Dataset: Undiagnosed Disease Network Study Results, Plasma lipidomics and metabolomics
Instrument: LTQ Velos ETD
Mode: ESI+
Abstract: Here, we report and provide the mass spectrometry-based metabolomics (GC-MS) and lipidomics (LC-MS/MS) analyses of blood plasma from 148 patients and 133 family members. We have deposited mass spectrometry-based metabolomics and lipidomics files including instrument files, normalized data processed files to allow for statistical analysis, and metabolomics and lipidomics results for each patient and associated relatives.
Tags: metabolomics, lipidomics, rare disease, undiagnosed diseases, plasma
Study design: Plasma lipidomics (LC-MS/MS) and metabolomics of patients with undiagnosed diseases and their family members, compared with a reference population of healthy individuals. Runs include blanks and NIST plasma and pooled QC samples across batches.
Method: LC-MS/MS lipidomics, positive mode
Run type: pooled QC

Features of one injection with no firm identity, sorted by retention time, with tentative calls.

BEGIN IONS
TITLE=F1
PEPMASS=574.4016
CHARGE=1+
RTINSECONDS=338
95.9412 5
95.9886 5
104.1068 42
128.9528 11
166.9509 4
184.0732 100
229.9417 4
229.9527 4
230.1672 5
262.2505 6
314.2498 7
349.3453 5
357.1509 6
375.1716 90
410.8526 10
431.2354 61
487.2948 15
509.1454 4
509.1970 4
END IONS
Low-mass fragments fit 104.1068 C5H14NO+. Ranked ion formulas (unconfirmed): C34H57NO4P+ (score 0.10, explains 59%).

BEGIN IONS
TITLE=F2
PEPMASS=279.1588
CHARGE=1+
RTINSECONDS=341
95.0853 4 C7H11+
109.1007 5 C8H13+
149.0234 100 C8H5O3+
220.9716 6
236.2355 4
END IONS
[M+H]+ of C16H22O4; a weak lead is Dibutyl phthalate, CCCCOC(=O)c1ccccc1C(=O)OCCCC or something close to it. Likely class: Benzene and substituted derivatives.
Possible structures for C16H22O4 [M+H]+ (probability): Dibutyl phthalate, CCCCOC(=O)c1ccccc1C(=O)OCCCC, p=51% | Diisobutyl phthalate, CC(C)COC(=O)c1ccccc1C(=O)OCC(C)C, p=7% | MEHP, CCCCC(CC)COC(=O)c1ccccc1C(=O)O, p=5% | none of these, p=37%

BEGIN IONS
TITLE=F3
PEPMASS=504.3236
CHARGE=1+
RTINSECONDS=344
319.1098 8 C17H20O4P+
337.2169 4
375.1719 100 C21H28O4P+
431.2346 64 C25H36O4P+ (C4H11N lost)
487.2976 19 C29H44O4P+ (NH3 lost)
END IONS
Tentative composition C29H47NO4P+.
Possible structures for C29H43O4P [M+NH4]+ (probability): CC(C)(C)c1cc2c(c(C(C)(C)C)c1)OP(=O)(O)Oc1c(cc(C(C)(C)C)cc1C(C)(C)C)C2, p=47% | none of these, p=53%
